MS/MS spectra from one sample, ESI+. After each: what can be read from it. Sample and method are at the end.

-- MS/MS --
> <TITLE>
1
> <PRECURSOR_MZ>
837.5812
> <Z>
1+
- 50.047:0.031
- 57.046:0.026
- 60.026:0.028
- 61.903:0.032
- 100.903:0.036
- 169.214:0.034
- 183.134:0.029 [C9H20NaO2+]
- 186.122:0.029
- 233.818:0.035
- 279.058:0.283 [C8H17NaO7P+]
- 299.197:0.097
- 313.272:0.078 [C19H37O3+]
- 323.084:0.694
- 337.270:0.037 [C19H38NaO3+]
- 353.265:0.085 [C19H38NaO4+]
- 367.111:0.610
- 373.232:0.219
- 381.296:0.103 [C21H42NaO4+]
- 399.306:0.296 [C21H44NaO5+]
- 411.136:0.233
- 425.322:0.057
- 435.247:0.052
- 443.331:0.565 [C23H48NaO6+]
- 462.203:0.031
- 469.345:0.062
- 479.273:0.037 [C21H45NaO8P+]
- 487.357:0.543 [C25H52NaO7+]
- 505.284:0.076
- 531.383:0.326 [C27H56NaO8+]
- 549.309:0.088
- 575.405:0.049
- 589.429:0.034
- 611.461:0.595 [C32H68O8P+]
- 770.218:0.039
- 794.135:0.033
- 837.579:1.000 [C42H87NaO12P+ (precursor)]
Assignment: Best ion formula, uncertain: C42H87NaO12P+. RT 11.9 min.
Candidates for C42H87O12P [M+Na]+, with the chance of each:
CCCCCCCCCCCCCOCCOCCOCCOCCOP(=O)(O)OCCOCCOCCOCCOCCCCCCCCCCCCC (in silico), p=0.10
CCCCCCCCCCCCCOCCOCCOCCOCCOCCOP(=O)(O)OCCOCCOCCOCCCCCCCCCCCCC (in silico), p=0.03
other, p=0.87

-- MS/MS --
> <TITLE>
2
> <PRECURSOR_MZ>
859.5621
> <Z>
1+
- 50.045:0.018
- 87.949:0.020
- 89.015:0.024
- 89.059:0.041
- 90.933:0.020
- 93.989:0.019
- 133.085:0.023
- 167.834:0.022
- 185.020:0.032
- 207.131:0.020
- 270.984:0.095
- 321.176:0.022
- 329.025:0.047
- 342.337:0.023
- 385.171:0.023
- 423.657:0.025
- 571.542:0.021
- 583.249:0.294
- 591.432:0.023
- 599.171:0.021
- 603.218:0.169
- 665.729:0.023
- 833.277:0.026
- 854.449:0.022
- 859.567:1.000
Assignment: Low-mass fragments fit 133.085 C6H13O3+, 89.059 C4H9O2+. No formula scored well. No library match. RT 12.0 min.

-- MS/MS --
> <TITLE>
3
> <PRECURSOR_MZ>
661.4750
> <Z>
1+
- 76.978:0.025
- 82.030:0.027
- 118.972:0.025
- 122.024:0.028
- 145.849:0.030
- 146.981:0.053
- 149.991:0.030
- 195.001:0.062
- 195.795:0.031
- 221.824:0.032
- 235.033:0.085
- 241.297:0.030
- 279.058:0.139 [C10H12N2NaO6+]
- 355.279:0.590 [C19H40NaO4+]
- 385.176:0.054
- 399.305:0.481 [C21H44NaO5+]
- 405.221:0.074 [C21H34NaO6+]
- 421.264:0.584 [C21H38N2NaO5+]
- 433.265:0.029
- 435.282:0.962 [C24H39N2O5+]
- 436.282:0.069
- 440.766:0.032
- 447.110:0.028
- 467.369:0.051
- 468.356:0.027
- 479.271:1.000 [C23H40N2NaO7+]
- 489.350:0.119 [C25H49N2O7+]
- 527.717:0.029
- 534.118:0.029
- 574.438:0.130
- 589.931:0.031
- 602.505:0.039
- 624.344:0.030
- 643.458:0.082
Assignment: Likely formula C36H66N2O7 ([M+Na]+, ion C36H66N2NaO7+). Likely class: Carboxylic acids and derivatives. This scan alone may not settle the call. RT 12.0 min.
Candidates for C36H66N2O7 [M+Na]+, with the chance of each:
CC(C)CCCCCCCC=CCCC(=O)OC(CCCCCCCCCCC(C)C)CC(=O)NCC(=O)NC(CO)C(=O)O, p=0.43
CCCCCC=CCCCCCCCC(=O)OC(CCCCCCCC)CCCCCCC(=O)NCC(=O)NC(CO)C(=O)O, p=0.11
other, p=0.46

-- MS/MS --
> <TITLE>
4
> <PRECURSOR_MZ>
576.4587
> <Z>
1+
- 334.233:0.008
- 348.249:0.272 [C19H35NNaO3+]
- 349.252:0.046
- 405.221:0.007
- 576.457:1.000 [C33H63NNaO5+ (precursor)]
Assignment: Likely formula C33H63NO5 ([M+Na]+, ion C33H63NNaO5+). Likely class: Carboxylic acids and derivatives. RT 13.5 min.
Candidates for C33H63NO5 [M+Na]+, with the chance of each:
CC(C)CCCCCCCCCCCC(CC(=O)NCC(=O)O)OC(=O)CCCCCCCCCCC(C)C, p=0.19
2-(9-tetradecanoyloxyheptadecanoylamino)acetic acid, CCCCCCCCCCCCCC(=O)OC(CCCCCCCC)CCCCCCCC(=O)NCC(=O)O, p=0.09
CCCCCCCCCCCCCC(=O)OC(CCCCCCCCCCCC(C)C)CC(=O)NCC(=O)O, p=0.04
other, p=0.68

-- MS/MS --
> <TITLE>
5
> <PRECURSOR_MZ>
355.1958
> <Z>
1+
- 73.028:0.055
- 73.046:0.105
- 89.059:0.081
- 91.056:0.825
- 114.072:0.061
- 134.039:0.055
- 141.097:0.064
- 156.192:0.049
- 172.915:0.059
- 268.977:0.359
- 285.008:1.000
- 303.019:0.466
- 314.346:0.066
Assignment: Low-mass fragments fit 89.059 C4H9O2+, 73.028 C3H5O2+. No formula scored well. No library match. RT 15.8 min.

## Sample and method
Source given for the study: environmental samples
Instrument: LTQ Orbitrap Elite
Study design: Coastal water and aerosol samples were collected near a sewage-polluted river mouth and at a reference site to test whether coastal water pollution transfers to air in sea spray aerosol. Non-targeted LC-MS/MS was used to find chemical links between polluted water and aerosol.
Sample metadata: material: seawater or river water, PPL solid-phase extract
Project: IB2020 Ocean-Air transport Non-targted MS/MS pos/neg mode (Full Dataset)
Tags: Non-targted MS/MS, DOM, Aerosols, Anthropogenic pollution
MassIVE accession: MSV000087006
